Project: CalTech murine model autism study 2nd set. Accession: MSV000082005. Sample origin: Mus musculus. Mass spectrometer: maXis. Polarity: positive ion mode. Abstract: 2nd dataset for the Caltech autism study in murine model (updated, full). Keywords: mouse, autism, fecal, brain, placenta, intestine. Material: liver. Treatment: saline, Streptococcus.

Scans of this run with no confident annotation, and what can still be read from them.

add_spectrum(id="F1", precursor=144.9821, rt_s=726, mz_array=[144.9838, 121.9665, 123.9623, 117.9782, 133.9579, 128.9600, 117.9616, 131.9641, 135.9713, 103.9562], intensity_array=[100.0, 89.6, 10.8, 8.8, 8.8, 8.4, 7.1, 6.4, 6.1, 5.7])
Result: Likely inorganic or metal-containing ion.

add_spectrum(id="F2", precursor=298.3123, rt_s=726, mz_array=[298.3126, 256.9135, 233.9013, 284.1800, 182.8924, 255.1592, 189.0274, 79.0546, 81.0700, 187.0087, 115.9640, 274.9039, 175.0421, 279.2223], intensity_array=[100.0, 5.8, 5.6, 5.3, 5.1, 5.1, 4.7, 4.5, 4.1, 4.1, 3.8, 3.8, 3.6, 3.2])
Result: Best ion formula, uncertain: C19H40NO+. A better scan would help confirm this.

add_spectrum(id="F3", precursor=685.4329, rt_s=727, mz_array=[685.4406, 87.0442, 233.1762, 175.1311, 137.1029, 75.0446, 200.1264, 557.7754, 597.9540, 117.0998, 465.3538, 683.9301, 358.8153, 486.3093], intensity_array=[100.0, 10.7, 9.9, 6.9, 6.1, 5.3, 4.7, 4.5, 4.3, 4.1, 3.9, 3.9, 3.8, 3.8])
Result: Best ion formula, uncertain: C42H63NaO4P+. Another ion of the same compound would help confirm this.

add_spectrum(id="F4", precursor=663.4529, rt_s=732, mz_array=[663.4515, 495.2654, 551.3296, 439.2007, 607.3938, 383.1379, 327.0781, 552.3305, 496.2682, 608.3969, 440.2028, 251.0453, 384.1476, 661.4507], intensity_array=[100.0, 58.1, 34.1, 33.8, 28.3, 24.9, 20.7, 17.9, 16.7, 15.4, 14.8, 8.5, 7.4, 7.2], assignment=["C42H64O4P+ precursor", "C30H40O4P+", "C34H48O4P+", "", "C38H56O4P+ (C4H8 lost)", "", "C18H16O4P+", "", "", "C38H57O4P+•", "", "C12H12O4P+", "C22H25O4P+•", ""])
Result: [M+H]+ of C42H63O4P; probably Tris(2,4-di-tert-butylphenyl)phosphate, CC(C)(C)c1ccc(OP(=O)(Oc2ccc(C(C)(C)C)cc2C(C)(C)C)Oc2ccc(C(C)(C)C)cc2C(C)(C)C)c(C(C)(C)C)c1 or a near isomer.
Chance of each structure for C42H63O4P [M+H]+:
Tris(2,4-di-tert-butylphenyl)phosphate, CC(C)(C)c1ccc(OP(=O)(Oc2ccc(C(C)(C)C)cc2C(C)(C)C)Oc2ccc(C(C)(C)C)cc2C(C)(C)C)c(C(C)(C)C)c1: 42%
not listed: 58%

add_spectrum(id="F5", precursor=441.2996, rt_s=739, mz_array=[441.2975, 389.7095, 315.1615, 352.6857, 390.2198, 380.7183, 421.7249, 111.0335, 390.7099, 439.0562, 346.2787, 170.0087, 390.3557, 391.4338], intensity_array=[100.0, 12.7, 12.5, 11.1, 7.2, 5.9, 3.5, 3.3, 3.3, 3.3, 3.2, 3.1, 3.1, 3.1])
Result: Best ion formula, uncertain: C26H42NaO4+. Another ion of the same compound would help confirm this.

add_spectrum(id="F6", precursor=419.3168, rt_s=745, mz_array=[149.0226, 127.1491, 275.1615, 321.1648, 147.1134, 248.8664, 239.1664, 417.2061, 139.0751, 168.0405, 329.9109, 379.2581, 276.1669, 82.9410], intensity_array=[100.0, 28.4, 16.1, 10.6, 9.7, 9.7, 8.6, 8.4, 7.8, 7.8, 7.8, 7.8, 7.0, 6.7], assignment=["C8H5O3+", "C9H19+", "", "", "", "", "C14H23O3+", "", "C8H11O2+", "", "", "", "", ""])
Result: Ion C26H43O4+, likely [M+H]+ of C26H42O4; structure open. Class: Benzene and substituted derivatives.
Chance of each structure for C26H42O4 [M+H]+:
Diisononyl phthalate, CC(C)CCCCCCOC(=O)c1ccccc1C(=O)OCCCCCCC(C)C: 10%
bis(2-ethylheptyl) benzene-1,2-dicarboxylate, CCCCCC(CC)COC(=O)c1ccccc1C(=O)OCC(CC)CCCCC: 4%
bis(4,5,5-trimethylhexyl) benzene-1,2-dicarboxylate, CC(CCCOC(=O)c1ccccc1C(=O)OCCCC(C)C(C)(C)C)C(C)(C)C: 3%
bis(4,5-dimethylheptyl) benzene-1,2-dicarboxylate, CCC(C)C(C)CCCOC(=O)c1ccccc1C(=O)OCCCC(C)C(C)CC: 3%
not listed: 80%

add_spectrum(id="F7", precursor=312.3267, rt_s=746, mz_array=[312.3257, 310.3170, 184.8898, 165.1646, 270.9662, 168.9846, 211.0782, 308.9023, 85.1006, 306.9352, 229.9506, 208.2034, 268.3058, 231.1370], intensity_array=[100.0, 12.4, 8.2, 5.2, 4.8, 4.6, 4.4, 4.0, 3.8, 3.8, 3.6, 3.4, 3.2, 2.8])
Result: Best ion formula, uncertain: C20H42NO+. A better scan would help confirm this.

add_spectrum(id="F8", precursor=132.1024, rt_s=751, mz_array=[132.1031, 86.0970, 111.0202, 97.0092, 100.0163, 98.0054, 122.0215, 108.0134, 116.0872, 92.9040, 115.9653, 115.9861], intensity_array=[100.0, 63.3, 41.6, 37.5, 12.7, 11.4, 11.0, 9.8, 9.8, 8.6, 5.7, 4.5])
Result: Ion C6H14NO2+, likely [M+H]+ of C6H13NO2; structure open.
